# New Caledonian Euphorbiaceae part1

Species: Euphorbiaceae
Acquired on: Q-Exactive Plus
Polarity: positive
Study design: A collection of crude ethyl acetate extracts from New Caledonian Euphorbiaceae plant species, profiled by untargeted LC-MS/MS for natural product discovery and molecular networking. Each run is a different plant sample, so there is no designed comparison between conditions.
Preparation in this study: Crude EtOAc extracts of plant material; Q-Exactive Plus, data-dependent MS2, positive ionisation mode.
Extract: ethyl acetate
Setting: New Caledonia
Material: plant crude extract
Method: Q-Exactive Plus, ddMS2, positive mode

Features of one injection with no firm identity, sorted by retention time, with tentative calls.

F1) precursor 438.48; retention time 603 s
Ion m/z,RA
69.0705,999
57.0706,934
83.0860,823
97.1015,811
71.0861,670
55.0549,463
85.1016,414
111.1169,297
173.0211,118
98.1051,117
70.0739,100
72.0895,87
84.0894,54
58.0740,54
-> Fragments with one fitting formula: 111.1169 C8H15+, 97.1015 C7H13+, 85.1016 C6H13+, 83.0860 C6H11+, 71.0861 C5H11+, 69.0705 C5H9+, 57.0706 C4H9+, 55.0549 C4H7+. Formula: undetermined. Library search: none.

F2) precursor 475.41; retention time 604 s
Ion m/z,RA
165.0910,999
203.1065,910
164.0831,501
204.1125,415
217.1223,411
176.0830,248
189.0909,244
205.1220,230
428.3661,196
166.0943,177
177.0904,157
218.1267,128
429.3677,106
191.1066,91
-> Formula: undetermined. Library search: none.

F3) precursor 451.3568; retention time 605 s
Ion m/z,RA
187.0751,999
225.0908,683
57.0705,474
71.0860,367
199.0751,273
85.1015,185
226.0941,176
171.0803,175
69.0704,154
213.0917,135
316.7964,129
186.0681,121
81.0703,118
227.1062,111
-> Fragments with one fitting formula: 85.1015 C6H13+, 81.0703 C6H9+, 71.0860 C5H11+, 69.0704 C5H9+, 57.0705 C4H9+. Formula: undetermined. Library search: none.

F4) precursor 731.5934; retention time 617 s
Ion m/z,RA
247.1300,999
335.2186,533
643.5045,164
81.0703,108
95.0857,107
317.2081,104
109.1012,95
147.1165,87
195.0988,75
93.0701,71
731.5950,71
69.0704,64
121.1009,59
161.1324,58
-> Fragments with one fitting formula: 161.1324 C12H17+, 147.1165 C11H15+, 109.1012 C8H13+, 95.0857 C7H11+, 93.0701 C7H9+, 81.0703 C6H9+, 69.0704 C5H9+. Formula: undetermined. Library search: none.

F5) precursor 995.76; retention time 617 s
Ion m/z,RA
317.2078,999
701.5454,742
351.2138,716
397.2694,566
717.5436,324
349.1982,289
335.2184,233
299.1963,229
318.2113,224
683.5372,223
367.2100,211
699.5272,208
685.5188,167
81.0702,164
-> Fragments with one fitting formula: 81.0702 C6H9+. Formula: undetermined. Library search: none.

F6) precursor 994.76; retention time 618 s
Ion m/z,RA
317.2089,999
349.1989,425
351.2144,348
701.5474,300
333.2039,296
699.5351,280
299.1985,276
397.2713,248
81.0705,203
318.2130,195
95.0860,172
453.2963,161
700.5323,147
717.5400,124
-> Fragments with one fitting formula: 95.0860 C7H11+, 81.0705 C6H9+. Formula: undetermined. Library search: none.

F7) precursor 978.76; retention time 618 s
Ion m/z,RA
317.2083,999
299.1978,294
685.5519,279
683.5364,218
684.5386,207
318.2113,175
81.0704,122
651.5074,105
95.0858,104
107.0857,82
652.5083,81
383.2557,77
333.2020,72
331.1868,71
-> Fragments with one fitting formula: 107.0857 C8H11+, 95.0858 C7H11+, 81.0704 C6H9+. Formula: undetermined. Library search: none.

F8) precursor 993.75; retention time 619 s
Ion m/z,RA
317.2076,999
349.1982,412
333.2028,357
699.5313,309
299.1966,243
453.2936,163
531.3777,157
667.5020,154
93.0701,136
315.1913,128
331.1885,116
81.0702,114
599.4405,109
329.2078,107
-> Fragments with one fitting formula: 93.0701 C7H9+, 81.0702 C6H9+. Formula: undetermined. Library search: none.

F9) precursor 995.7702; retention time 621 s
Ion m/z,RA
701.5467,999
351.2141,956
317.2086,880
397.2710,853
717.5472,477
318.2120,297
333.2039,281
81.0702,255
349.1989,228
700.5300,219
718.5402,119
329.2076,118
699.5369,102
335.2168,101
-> Fragments with one fitting formula: 81.0702 C6H9+. Formula: undetermined. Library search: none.

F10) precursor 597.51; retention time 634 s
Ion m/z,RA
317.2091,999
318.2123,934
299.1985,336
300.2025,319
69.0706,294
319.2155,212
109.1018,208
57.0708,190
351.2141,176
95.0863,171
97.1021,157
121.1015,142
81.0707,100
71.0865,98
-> Fragments with one fitting formula: 109.1018 C8H13+, 95.0863 C7H11+, 69.0706 C5H9+. Formula: undetermined. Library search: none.

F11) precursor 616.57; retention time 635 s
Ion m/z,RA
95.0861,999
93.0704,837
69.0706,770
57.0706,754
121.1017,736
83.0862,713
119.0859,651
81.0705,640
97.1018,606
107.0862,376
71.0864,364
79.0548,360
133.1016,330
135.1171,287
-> Fragments with one fitting formula: 119.0859 C9H11+, 107.0862 C8H11+, 97.1018 C7H13+, 95.0861 C7H11+, 93.0704 C7H9+, 83.0862 C6H11+, 81.0705 C6H9+, 79.0548 C6H7+, 69.0706 C5H9+, 57.0706 C4H9+. Formula: undetermined. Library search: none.

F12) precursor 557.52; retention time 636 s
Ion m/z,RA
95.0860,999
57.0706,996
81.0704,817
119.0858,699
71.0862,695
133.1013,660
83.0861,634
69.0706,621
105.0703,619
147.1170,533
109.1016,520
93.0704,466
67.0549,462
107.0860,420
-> Fragments with one fitting formula: 147.1170 C11H15+, 119.0858 C9H11+, 109.1016 C8H13+, 107.0860 C8H11+, 105.0703 C8H9+, 95.0860 C7H11+, 93.0704 C7H9+, 83.0861 C6H11+, 81.0704 C6H9+, 71.0862 C5H11+, 69.0706 C5H9+, 67.0549 C5H7+. Formula: undetermined. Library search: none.

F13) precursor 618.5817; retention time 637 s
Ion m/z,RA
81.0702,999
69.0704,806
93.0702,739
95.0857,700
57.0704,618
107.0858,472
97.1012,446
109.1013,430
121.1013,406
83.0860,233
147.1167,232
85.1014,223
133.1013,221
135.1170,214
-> Fragments with one fitting formula: 147.1167 C11H15+, 109.1013 C8H13+, 107.0858 C8H11+, 97.1012 C7H13+, 95.0857 C7H11+, 93.0702 C7H9+, 85.1014 C6H13+, 83.0860 C6H11+, 81.0702 C6H9+, 69.0704 C5H9+, 57.0704 C4H9+. Formula: undetermined. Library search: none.

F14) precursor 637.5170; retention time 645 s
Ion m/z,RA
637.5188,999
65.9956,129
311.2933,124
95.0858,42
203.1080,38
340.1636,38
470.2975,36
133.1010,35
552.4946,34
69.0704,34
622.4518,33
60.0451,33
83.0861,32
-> Fragments with one fitting formula: 95.0858 C7H11+, 83.0861 C6H11+, 69.0704 C5H9+, 60.0451 C2H6NO+. Formula: undetermined. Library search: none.

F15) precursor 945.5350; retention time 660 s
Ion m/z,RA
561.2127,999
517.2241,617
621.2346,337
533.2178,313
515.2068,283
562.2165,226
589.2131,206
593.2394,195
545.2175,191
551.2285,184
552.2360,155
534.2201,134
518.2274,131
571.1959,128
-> Formula: undetermined. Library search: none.

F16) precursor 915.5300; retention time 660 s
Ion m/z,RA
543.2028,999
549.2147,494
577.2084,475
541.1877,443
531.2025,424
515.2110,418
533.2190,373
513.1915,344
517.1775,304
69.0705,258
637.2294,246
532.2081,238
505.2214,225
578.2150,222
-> Fragments with one fitting formula: 69.0705 C5H9+. Formula: undetermined. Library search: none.
